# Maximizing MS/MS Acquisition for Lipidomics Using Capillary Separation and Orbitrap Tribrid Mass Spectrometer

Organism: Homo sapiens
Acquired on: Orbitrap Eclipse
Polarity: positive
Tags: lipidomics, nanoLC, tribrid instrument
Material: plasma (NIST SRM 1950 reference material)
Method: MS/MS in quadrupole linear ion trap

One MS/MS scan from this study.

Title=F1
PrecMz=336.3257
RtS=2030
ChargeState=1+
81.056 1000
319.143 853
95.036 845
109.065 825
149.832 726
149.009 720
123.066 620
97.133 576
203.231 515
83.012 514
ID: Unassigned.
